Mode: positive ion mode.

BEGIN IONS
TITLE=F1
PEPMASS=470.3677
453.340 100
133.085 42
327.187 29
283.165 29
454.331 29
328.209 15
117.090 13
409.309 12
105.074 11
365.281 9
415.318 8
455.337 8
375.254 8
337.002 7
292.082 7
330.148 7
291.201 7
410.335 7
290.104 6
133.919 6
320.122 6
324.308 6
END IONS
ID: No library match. Ranked ion formulas (unconfirmed): C27H52NO3S+ 0.44. Losses from the precursor: NH3 to 453.340. Eluted at 21.7 min.

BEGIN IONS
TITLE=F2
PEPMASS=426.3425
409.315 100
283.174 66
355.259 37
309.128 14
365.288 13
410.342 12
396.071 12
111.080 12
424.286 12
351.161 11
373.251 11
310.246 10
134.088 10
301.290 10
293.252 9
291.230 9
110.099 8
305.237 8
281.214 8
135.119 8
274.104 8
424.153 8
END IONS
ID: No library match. No confident formula. Losses from the precursor: NH3 to 409.315. Eluted at 21.7 min.

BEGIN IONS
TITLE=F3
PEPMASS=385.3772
324.324 100 C21H42NO+ (loss of C2H7NO)
105.068 71 C8H9+
325.329 30
385.376 16 C23H49N2O2+ (precursor)
106.075 10
366.289 6
122.096 5 C8H12N+
103.052 5 C8H7+
END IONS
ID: Ion formula probably C23H49N2O2+. This scan alone may not settle the call. Eluted at 21.8 min.
Candidates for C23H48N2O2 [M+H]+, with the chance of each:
- N,N-dimethyl-3-(octadecanoylamino)propan-1-amine oxide, CCCCCCCCCCCCCCCCCC(=O)NCCC[N+](C)(C)[O-]: 31%
- something else: 69%

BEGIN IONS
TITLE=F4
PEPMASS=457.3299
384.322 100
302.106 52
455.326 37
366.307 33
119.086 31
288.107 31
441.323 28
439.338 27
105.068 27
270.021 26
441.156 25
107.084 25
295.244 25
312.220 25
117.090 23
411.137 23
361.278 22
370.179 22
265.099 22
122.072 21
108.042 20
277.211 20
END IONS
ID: Ion formula probably C29H45O4+. This scan alone may not settle the call. Eluted at 21.8 min.

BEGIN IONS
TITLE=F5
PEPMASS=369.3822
105.069 100 C8H9+
369.384 69 C23H49N2O+ (precursor)
324.325 33 C21H42NO+ (loss of C2H7N)
106.074 9
122.094 7 C8H12N+
325.322 5 C20H41N2O+ (loss of C3H8)
103.051 4
277.209 3
206.157 2
END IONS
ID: Ion formula probably C23H49N2O+. Eluted at 21.9 min.
Candidates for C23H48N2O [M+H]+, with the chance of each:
- Stearamidopropyl dimethylamine, CCCCCCCCCCCCCCCCCC(=O)NCCCN(C)C: 41%
- something else: 59%

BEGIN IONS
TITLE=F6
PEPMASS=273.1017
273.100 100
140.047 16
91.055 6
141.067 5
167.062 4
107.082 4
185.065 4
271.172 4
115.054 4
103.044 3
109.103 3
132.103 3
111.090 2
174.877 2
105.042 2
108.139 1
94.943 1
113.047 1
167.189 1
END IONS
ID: Ion formula probably C18H13N2O+. This scan alone may not settle the call. Eluted at 21.9 min.

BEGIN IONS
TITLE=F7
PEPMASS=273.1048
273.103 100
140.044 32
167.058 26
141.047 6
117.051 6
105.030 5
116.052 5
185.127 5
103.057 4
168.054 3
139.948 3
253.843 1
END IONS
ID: Ion formula probably C18H13N2O+. This scan alone may not settle the call. Eluted at 22.0 min.

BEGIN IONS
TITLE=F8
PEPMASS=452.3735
381.314 100 C27H41O+ (loss of H9NO3)
399.327 32 C27H43O2+ (loss of 2 H2O + NH3)
400.328 16
382.315 13
105.067 10
363.304 8 C27H39+ (loss of H11NO4)
130.046 6
313.281 5
107.087 5 C8H11+
95.082 4
92.059 4
103.054 4 C8H7+
353.165 4
93.073 3
401.323 3
364.319 3
279.207 3
436.261 3
397.296 3
417.322 3
121.095 3
314.245 3
END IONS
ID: Ion formula probably C27H50NO4+. Eluted at 22.1 min.
Candidates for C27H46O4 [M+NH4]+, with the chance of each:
- 7alpha,12alpha,24-trihydroxy-5beta-cholestan-3-one, CC(C)C(O)CCC(C)C1CCC2C3C(O)CC4CC(=O)CCC4(C)C3CC(O)C12C: 4%
- 5alpha-Cholest-25-ene-3alpha,7alpha,12alpha,26-tetrol, CC(=CO)CCCC(C)C1CCC2C3C(O)CC4CC(O)CCC4(C)C3CC(O)C12C: 4%
- 3alpha,12alpha,25-Trihydroxy-5beta-cholestan-7-one, CC(CCCC(C)(C)O)C1CCC2C3C(=O)CC4CC(O)CCC4(C)C3CC(O)C12C: 3%
- something else: 89%

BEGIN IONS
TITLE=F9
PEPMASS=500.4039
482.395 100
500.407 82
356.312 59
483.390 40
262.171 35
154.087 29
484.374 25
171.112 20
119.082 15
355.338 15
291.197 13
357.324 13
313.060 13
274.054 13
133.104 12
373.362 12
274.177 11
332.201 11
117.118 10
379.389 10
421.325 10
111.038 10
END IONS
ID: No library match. No confident formula. Losses from the precursor: H2O to 482.395. Low-mass fragments fit 154.087 C8H12NO2+. Eluted at 22.2 min.

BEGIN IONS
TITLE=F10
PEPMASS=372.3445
372.347 100 C22H46NO3+ (precursor)
311.293 35 C20H39O2+ (loss of C2H7NO)
105.067 27
106.078 19
312.299 10
325.329 7
370.386 7
104.054 4
122.093 3
313.292 2
317.221 2
274.176 2
130.037 2
369.394 2
295.215 2
293.202 2
120.090 2
326.327 2
279.192 2
313.148 1
103.051 1
91.044 1
END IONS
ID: Ion formula probably C22H46NO3+. This scan alone may not settle the call. Eluted at 22.3 min.
Candidates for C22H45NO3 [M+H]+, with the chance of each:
- 2-(2-aminoethoxy)ethyl octadecanoate, CCCCCCCCCCCCCCCCCC(=O)OCCOCCN: 19%
- N,N-bis(2-hydroxyethyl)octadecanamide, CCCCCCCCCCCCCCCCCC(=O)N(CCO)CCO: 3%
- something else: 78%

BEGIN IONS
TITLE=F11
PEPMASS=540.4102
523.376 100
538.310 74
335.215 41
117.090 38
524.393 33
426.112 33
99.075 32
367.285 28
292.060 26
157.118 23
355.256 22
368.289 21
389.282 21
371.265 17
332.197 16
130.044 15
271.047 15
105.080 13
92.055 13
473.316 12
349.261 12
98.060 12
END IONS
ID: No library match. No confident formula. Losses from the precursor: NH3 to 523.376. Eluted at 22.4 min.

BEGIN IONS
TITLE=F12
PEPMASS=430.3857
311.292 100 C20H39O2+ (loss of C5H13NO2)
430.386 88 C25H52NO4+ (precursor)
312.291 18 C19H38NO2+ (loss of C6H14O2)
269.199 4
102.084 4
428.365 3
370.311 3
398.314 3
312.163 3
317.230 2
113.851 2
129.061 2
274.116 2
313.329 2
317.138 2
415.241 2
END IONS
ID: Ion formula probably C25H52NO4+. This scan alone may not settle the call. Eluted at 22.5 min.
Candidates, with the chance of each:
- bis(2-hydroxyethyl)-methyl-(2-octadecanoyloxyethyl)azanium, CCCCCCCCCCCCCCCCCC(=O)OCC[N+](C)(CCO)CCO as [M]+: 43%
- 2-(2-prop-2-enoxyethoxy)ethyl octadecanoate, C=CCOCCOCCOC(=O)CCCCCCCCCCCCCCCCC as [M+NH4]+: 3%
- something else: 54%

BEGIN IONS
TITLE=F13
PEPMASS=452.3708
381.318 100
399.320 47 C27H43O2+ (loss of 2 H2O + NH3)
382.314 24
130.042 9
105.065 7
400.323 6
379.281 6 C23H39O4+ (loss of C4H11N)
107.080 5
383.340 5
363.306 5 C27H39+ (loss of H11NO4)
450.312 4
92.021 4
116.979 4
288.215 4 C15H30NO4+ (loss of C12H20)
452.373 4 C27H50NO4+ (precursor)
315.193 4
340.262 4
272.190 4
417.339 4
355.265 3
117.068 3
400.029 3
END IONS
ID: Ion formula probably C27H50NO4+. Eluted at 22.6 min.

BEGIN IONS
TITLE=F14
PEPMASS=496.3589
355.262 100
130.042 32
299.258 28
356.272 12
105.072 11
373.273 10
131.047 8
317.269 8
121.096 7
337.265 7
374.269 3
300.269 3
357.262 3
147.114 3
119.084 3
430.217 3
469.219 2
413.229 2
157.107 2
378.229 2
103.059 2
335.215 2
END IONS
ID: Ion formula C28H50NO6+; adduct and structure open. This scan alone may not settle the call. Some main peaks are unassigned, so the spectrum may be mixed. Eluted at 22.7 min.

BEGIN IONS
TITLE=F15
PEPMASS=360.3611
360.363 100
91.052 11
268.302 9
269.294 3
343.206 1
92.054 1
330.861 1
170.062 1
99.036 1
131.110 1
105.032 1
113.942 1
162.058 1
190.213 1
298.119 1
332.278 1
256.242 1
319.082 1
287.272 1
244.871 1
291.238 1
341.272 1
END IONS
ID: [M]+ of C25H46N; a weak lead is Cetalkonium, CCCCCCCCCCCCCCCC[N+](C)(C)Cc1ccccc1 or something close to it. Eluted at 22.8 min.

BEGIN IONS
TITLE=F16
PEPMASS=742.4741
383.330 100 C27H43O+
384.335 32
365.317 13 C27H41+
337.235 6 C20H33O4+
325.114 5
366.316 4 C26H40N+
99.078 4
401.335 4
335.220 3
385.332 3
309.248 3
336.211 3
97.023 3
603.336 2
358.205 2
END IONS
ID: C39H68NO12+; most likely C39H64O12 as [M+NH4]+. No structure assigned. Eluted at 23.0 min.
Candidates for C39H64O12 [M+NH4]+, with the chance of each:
- 1-Hydroxyvitamin D3 cellobioside, C=C1C(=CC=C2CCCC3(C)C2CCC3C(C)CCCC(C)C)CC(OC2OC(CO)C(OC3OC(CO)C(O)C(O)C3O)C(O)C2O)CC1O: 24%
- something else: 76%

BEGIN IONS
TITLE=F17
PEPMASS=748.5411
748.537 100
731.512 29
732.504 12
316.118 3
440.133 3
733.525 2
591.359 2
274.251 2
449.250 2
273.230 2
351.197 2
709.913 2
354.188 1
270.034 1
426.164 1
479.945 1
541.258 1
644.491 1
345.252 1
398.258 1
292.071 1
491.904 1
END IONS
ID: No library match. Ranked ion formulas (unconfirmed): C42H74N3O8+ 0.18; C49H70N3O3+ 0.15. Losses from the precursor: NH3 to 731.512. Eluted at 23.1 min.

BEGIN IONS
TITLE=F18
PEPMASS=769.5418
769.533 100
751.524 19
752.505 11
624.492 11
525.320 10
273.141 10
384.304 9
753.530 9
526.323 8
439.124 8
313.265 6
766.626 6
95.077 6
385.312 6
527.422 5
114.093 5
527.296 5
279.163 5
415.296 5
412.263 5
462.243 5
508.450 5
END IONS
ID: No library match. No confident formula. Losses from the precursor: NH3 to 752.505, H2O to 751.524. Low-mass fragments fit 114.093 C6H12NO+. Eluted at 23.1 min.

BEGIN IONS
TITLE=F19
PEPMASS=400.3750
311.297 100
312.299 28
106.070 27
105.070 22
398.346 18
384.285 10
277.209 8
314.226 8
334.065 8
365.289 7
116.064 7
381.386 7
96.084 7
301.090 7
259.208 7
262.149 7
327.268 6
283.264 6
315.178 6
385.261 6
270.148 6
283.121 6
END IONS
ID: Ion formula C24H50NO3+; adduct and structure open. This scan alone may not settle the call. Eluted at 23.1 min.

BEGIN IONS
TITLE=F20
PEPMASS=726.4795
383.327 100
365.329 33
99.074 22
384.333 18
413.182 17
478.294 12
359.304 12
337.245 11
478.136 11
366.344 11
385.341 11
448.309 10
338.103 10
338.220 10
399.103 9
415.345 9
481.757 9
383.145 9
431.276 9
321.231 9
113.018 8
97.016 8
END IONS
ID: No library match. Ranked ion formulas (unconfirmed): C39H68NO11+ 0.14. Eluted at 23.1 min.

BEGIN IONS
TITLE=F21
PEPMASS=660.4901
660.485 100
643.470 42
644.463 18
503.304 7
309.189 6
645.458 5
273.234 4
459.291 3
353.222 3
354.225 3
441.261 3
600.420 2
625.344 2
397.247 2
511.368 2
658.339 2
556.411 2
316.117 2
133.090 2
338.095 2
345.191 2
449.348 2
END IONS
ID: Ion formula probably C32H70NO12+. This scan alone may not settle the call. Eluted at 23.2 min.

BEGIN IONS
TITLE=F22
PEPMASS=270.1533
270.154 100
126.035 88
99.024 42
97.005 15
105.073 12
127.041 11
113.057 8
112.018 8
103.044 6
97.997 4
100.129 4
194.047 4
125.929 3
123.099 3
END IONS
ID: Ion formula probably C14H24NO2S+. Eluted at 23.2 min.

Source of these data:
Species: Bacteria (unidentified marine isolate)
Mass spectrometer: micrOTOF-Q II
Material: bacterial culture extract
Insecticidal activity class: C
Method: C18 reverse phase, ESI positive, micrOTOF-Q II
Medium: A1 liquid medium
Extract: ethyl acetate
Study: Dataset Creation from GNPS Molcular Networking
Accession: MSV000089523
